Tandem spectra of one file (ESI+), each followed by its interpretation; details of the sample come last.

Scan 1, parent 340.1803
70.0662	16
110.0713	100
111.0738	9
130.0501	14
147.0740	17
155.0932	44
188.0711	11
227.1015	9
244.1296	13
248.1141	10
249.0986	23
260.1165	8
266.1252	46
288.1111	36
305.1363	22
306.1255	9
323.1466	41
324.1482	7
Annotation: Likely metal adduct ion. Estimated probability 0.62. Retention time: 57 s.

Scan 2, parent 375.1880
84.0446	84	C4H6NO+
86.0970	23	C5H12N+
102.0550	86	C4H8NO2+
132.1014	50	C6H14NO2+
139.0497	47	C6H7N2O2+
141.1017	34	C7H13N2O+
157.0610	43	C6H9N2O3+
166.0857	50	C9H12NO2+
181.0608	100	C8H9N2O3+ loss of C7H18N2O4
183.1124	38	C9H15N2O2+ loss of C6H12N2O5
187.1066	36	C8H15N2O3+ loss of C7H12N2O4
199.0712	88	C8H11N2O4+ loss of C7H16N2O3
209.0554	53
212.0911	56	C10H14NO4+ loss of C5H13N3O3
216.0977	35	C8H14N3O4+ loss of C7H13NO3
226.0833	45	C11H14O5+•
229.1188	29	C10H17N2O4+ loss of C5H10N2O3
294.1449	84	C14H20N3O4+ loss of CH7NO3
Annotation: [M+H]+ of C15H26N4O7; a weak lead is Glu-Asn-Leu, CC(C)CC(NC(=O)C(CC(N)=O)NC(=O)C(N)CCC(=O)O)C(=O)O or something close to it. Estimated probability 0.51. Retention time: 53 s.
Chance of each structure for C15H26N4O7 [M+H]+: Glu-Asn-Leu, CC(C)CC(NC(=O)C(CC(N)=O)NC(=O)C(N)CCC(=O)O)C(=O)O, p=21%; Glu-Asn-Ile, CCC(C)C(NC(=O)C(CC(N)=O)NC(=O)C(N)CCC(=O)O)C(=O)O, p=7%; something else, p=72%

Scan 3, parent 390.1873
84.0446	61	C4H6NO+
86.0967	39	C5H12N+
102.0550	100	C4H8NO2+
116.0712	10	C5H10NO2+
129.0657	38	C5H9N2O2+
132.1015	89	C6H14NO2+
167.0817	80	C8H11N2O2+
168.0666	23
175.0902	13
186.0751	14	C8H12NO4+
195.0761	59	C9H11N2O3+ loss of C7H17NO5
197.1286	56	C10H17N2O2+ loss of C6H11NO6
213.0869	56	C9H13N2O4+ loss of C7H15NO4
231.0975	88	C9H15N2O5+ loss of C7H13NO3
241.0822	21	C10H13N2O5+ loss of C6H15NO3
243.1337	73	C11H19N2O4+ loss of C5H9NO4
244.1361	9
259.0921	18	C10H15N2O6+ loss of C6H13NO2
Annotation: [M+H]+ of C16H27N3O8; a weak lead is Glu-Glu-Ile, CCC(C)C(NC(=O)C(CCC(=O)O)NC(=O)C(N)CCC(=O)O)C(=O)O or something close to it. Estimated probability 0.52. Retention time: 72 s.
Chance of each structure for C16H27N3O8 [M+H]+: Glu-Glu-Leu, CC(C)CC(NC(=O)C(CCC(=O)O)NC(=O)C(N)CCC(=O)O)C(=O)O, p=30%; Glu-Glu-Ile, CCC(C)C(NC(=O)C(CCC(=O)O)NC(=O)C(N)CCC(=O)O)C(=O)O, p=8%; something else, p=62%

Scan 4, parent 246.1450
85.0399	4	C3H5N2O+ loss of C7H15NO3
86.0964	12	C5H12N+ loss of C5H8N2O4
87.0553	9	C3H7N2O+ loss of C7H13NO3
98.0238	11	C4H4NO2+ loss of C6H16N2O2
110.0236	51	C5H4NO2+ loss of C5H16N2O2
110.0714	3
113.1074	48	C6H13N2+ loss of C4H7NO4
114.1072	3
116.0713	8	C5H10NO2+ loss of C5H10N2O2
124.0382	14	C6H6NO2+ loss of C4H14N2O2
138.0906	3
141.1021	100	C7H13N2O+ loss of C3H7NO3
142.1045	6
155.1171	6	C8H15N2O+ loss of C2H5NO3
166.0861	42	C9H12NO2+ loss of CH8N2O2
183.1107	3
187.1069	10	C8H15N2O3+ loss of C2H5NO
212.0916	11
Annotation: [M+H]+ of C10H19N3O4; a weak lead is Asn-Leu, CC(C)CC(NC(=O)C(N)CC(N)=O)C(=O)O or something close to it. Class: Carboxylic acids and derivatives. Estimated probability 0.65. Retention time: 35 s.
Chance of each structure for C10H19N3O4 [M+H]+: Asn-Leu, CC(C)CC(NC(=O)C(N)CC(N)=O)C(=O)O, p=65%; Asparaginyl-Isoleucine, CCC(C)C(NC(=O)C(N)CC(N)=O)C(=O)O, p=4%; something else, p=31%

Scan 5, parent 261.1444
84.0444	72	C4H6NO+ loss of C7H15NO4
84.0803	10	C5H10N+ loss of C6H11NO5
85.0470	5
86.0963	38	C5H12N+ loss of C6H9NO5
91.0543	15	C7H7+ loss of C4H14N2O5
93.0446	5	C5H5N2+ loss of C6H16O5
102.0551	17	C4H8NO2+ loss of C7H13NO3
110.0711	100
111.0744	5
119.0490	10	C8H7O+ loss of C3H14N2O4
129.1025	22
132.1021	31	C6H14NO2+ loss of C5H7NO3
136.0759	25	C8H10NO+ loss of C3H11NO4
143.1171	9	C7H15N2O+ loss of C4H6O4
197.1284	18	C10H17N2O2+ loss of CH2O2 + H2O
209.1025	4
227.1145	14	C11H17NO4+•
243.1326	5	C11H19N2O4+ loss of H2O
Annotation: Ion C11H21N2O5+, likely [M+H]+ of C11H20N2O5; structure open. Class: Carboxylic acids and derivatives. Estimated probability 0.96. Retention time: 43 s.

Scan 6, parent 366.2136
86.0974	3
95.0597	4
110.0708	85	C5H8N3+
111.0750	4
116.0707	8	C5H10NO2+
138.0667	8	C6H8N3O+
166.0608	2
178.1337	60	C10H16N3+ loss of C7H12N2O4
179.1363	7
206.1294	10
223.1548	100	C11H19N4O+ loss of C6H9NO3
224.1579	9
234.1234	2
251.1503	26	C12H19N4O2+ loss of C5H9NO2
252.1502	3
Annotation: [M+H]+ of C17H27N5O4; a weak lead is CC(C)CC(NC(=O)C(N)Cc1cnc[nH]1)C(=O)N1CCCC1C(=O)O or something close to it. Class: Carboxylic acids and derivatives. Estimated probability 0.53. Retention time: 40 s.
Chance of each structure for C17H27N5O4 [M+H]+: CC(C)CC(NC(=O)C(N)Cc1cnc[nH]1)C(=O)N1CCCC1C(=O)O, p=26%; CCC(C)C(NC(=O)C(N)Cc1cnc[nH]1)C(=O)N1CCCC1C(=O)O, p=16%; something else, p=58%

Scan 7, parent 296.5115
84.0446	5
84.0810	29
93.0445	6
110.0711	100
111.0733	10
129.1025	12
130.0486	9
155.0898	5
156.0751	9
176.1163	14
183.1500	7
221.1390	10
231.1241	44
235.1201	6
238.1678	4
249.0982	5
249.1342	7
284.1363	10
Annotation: Fragments with one fitting formula: 93.0445 C5H5N2+, 84.0810 C5H10N+, 84.0446 C4H6NO+. Often a marker: 84.0810 (lysine or pipecolate immonium); isomers are possible. Formula: undetermined. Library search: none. Retention time: 13 s.

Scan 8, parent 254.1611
98.0600	6	C5H8NO+ loss of C6H12N4O
110.0698	2
125.0706	16	C6H9N2O+ loss of C5H11N3O
167.1178	21	C9H15N2O+ loss of C2H5N3O
168.1212	2
194.1292	4	C10H16N3O+ loss of CH4N2O
195.1128	100	C10H15N2O2+ loss of CH5N3
196.1150	8
254.1610	10	precursor
Annotation: [M+H]+ of C11H19N5O2; a weak lead is Verpacamide A, NC(N)=NCCCC1NC(=O)C2CCCN2C1=O or something close to it. Class: Carboxylic acids and derivatives. Estimated probability 0.68. Retention time: 24 s.
Chance of each structure for C11H19N5O2 [M+H]+: Verpacamide A, NC(N)=NCCCC1NC(=O)C2CCCN2C1=O, p=68%; something else, p=32%

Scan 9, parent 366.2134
84.0466	6
110.0713	88	C5H8N3+
111.0750	7
116.0671	6
138.0675	12	C8H10O2+•
147.0779	5
156.0794	5
178.1339	56	C10H16N3+ loss of C7H12N2O4
179.1341	5
203.1010	6
206.1266	5
223.1556	100	C11H19N4O+ loss of C6H9NO3
224.1604	11
229.1566	8
251.1510	33
252.1541	6
Annotation: [M+H]+ of C17H27N5O4; a weak lead is CC(C)CC(NC(=O)C(N)Cc1cnc[nH]1)C(=O)N1CCCC1C(=O)O or something close to it. Class: Carboxylic acids and derivatives. Estimated probability 0.53. Retention time: 72 s.
Chance of each structure for C17H27N5O4 [M+H]+: CC(C)CC(NC(=O)C(N)Cc1cnc[nH]1)C(=O)N1CCCC1C(=O)O, p=26%; CCC(C)C(NC(=O)C(N)Cc1cnc[nH]1)C(=O)N1CCCC1C(=O)O, p=16%; something else, p=58%

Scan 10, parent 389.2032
84.0448	47	C4H6NO+
86.0965	17	C5H12N+
102.0547	36	C4H8NO2+
129.0652	100	C5H9N2O2+
132.1020	38	C6H14NO2+
146.0598	18	C9H8NO+
147.0761	22	C5H11N2O3+
167.0813	28	C8H11N2O2+
188.0704	64	C11H10NO2+
195.0771	26
197.1289	39	C10H17N2O2+ loss of C6H12N2O5
205.0976	17	C11H13N2O2+ loss of C5H16N2O5
212.1040	36	C11H16O4+•
213.0867	13	C9H13N2O4+ loss of C7H16N2O3
240.0968	26	C10H14N3O4+ loss of C6H15NO3
242.1502	26	C11H20N3O3+ loss of C5H9NO4
243.1340	51	C11H19N2O4+ loss of C5H10N2O3
258.1089	12	C10H16N3O5+ loss of C6H13NO2
Annotation: [M+H]+ of C16H28N4O7; a weak lead is Glu-Gln-Leu, CC(C)CC(NC(=O)C(CCC(N)=O)NC(=O)C(N)CCC(=O)O)C(=O)O or something close to it. Estimated probability 0.51. Retention time: 57 s.
Chance of each structure for C16H28N4O7 [M+H]+: Glu-Gln-Leu, CC(C)CC(NC(=O)C(CCC(N)=O)NC(=O)C(N)CCC(=O)O)C(=O)O, p=24%; Glu-Gln-Ile, CCC(C)C(NC(=O)C(CCC(N)=O)NC(=O)C(N)CCC(=O)O)C(=O)O, p=6%; Gln-Glu-Leu, CC(C)CC(NC(=O)C(CCC(=O)O)NC(=O)C(N)CCC(N)=O)C(=O)O, p=3%; something else, p=67%

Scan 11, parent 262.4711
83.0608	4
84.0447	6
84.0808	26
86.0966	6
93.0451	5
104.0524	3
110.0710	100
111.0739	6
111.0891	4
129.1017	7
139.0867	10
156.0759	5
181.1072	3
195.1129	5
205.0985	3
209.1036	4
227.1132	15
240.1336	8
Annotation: Formula: undetermined. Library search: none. Retention time: 51 s.

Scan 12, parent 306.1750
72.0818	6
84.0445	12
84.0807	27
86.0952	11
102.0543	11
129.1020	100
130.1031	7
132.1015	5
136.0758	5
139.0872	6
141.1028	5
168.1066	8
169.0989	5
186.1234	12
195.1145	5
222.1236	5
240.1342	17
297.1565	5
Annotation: Fragments with one fitting formula: 102.0543 C4H8NO2+, 84.0807 C5H10N+, 84.0445 C4H6NO+. Often a marker: 84.0807 (lysine or pipecolate immonium); isomers are possible. Formula: undetermined. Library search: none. Retention time: 61 s.

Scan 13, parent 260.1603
83.0606	37	C4H7N2+ loss of C7H15NO4
84.0444	100	C4H6NO+ loss of C7H16N2O3
84.0811	2
85.0474	3
86.0967	63	C5H12N+ loss of C6H10N2O4
101.0703	10	C4H9N2O+ loss of C7H13NO3
129.0643	10
130.0486	3
132.1015	52	C6H14NO2+ loss of C5H8N2O2
133.1042	3
141.0662	3
142.0499	3
152.1072	6	C9H14NO+ loss of C2H8N2O3
196.1444	25	C10H18N3O+ loss of CH2O2 + H2O
197.1285	37	C10H17N2O2+ loss of CH5NO2
198.1179	5
242.1496	56	C11H20N3O3+ loss of H2O
243.1358	8
Annotation: [M+H]+ of C11H21N3O4; a weak lead is Gln-Leu, CC(C)CC(NC(=O)C(N)CCC(N)=O)C(=O)O or something close to it. Class: Carboxylic acids and derivatives. Estimated probability 0.55. Retention time: 36 s.
Chance of each structure for C11H21N3O4 [M+H]+: Gln-Leu, CC(C)CC(NC(=O)C(N)CCC(N)=O)C(=O)O, p=55%; Gln-Ile, CCC(C)C(NC(=O)C(N)CCC(N)=O)C(=O)O, p=5%; something else, p=40%

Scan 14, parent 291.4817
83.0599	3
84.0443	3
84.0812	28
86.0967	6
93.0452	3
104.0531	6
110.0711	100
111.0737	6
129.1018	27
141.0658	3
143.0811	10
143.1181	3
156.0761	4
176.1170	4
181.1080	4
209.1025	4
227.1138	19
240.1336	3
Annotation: Fragments with one fitting formula: 86.0967 C5H12N+, 84.0812 C5H10N+. Often a marker: 84.0812 (lysine or pipecolate immonium); isomers are possible. Formula: undetermined. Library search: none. Retention time: 70 s.

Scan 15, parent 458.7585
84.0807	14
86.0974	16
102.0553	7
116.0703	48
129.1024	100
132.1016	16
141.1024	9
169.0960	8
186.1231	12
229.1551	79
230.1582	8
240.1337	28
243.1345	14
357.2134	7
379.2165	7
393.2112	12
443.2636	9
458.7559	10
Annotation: Fragments with one fitting formula: 141.1024 C7H13N2O+, 132.1016 C6H14NO2+, 116.0703 C5H10NO2+, 102.0553 C4H8NO2+, 84.0807 C5H10N+. Formula: undetermined. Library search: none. Retention time: 59 s.

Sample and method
Source given for the study: food fermentation metagenome
Mass spectrometer: maXis
Preparation in this study: Standard ethanol extraction; C18 reversed-phase UHPLC on a Bruker maXis Impact, positive polarity LC-MS/MS.
Food category: Cheese_cow_soft_bloomy
Material: bloomy cheese
Method: C18 RP-UHPLC, positive, maXis Impact
Extract: ethanol
Project: GFOP - Food - Plate7 cheese
Accession: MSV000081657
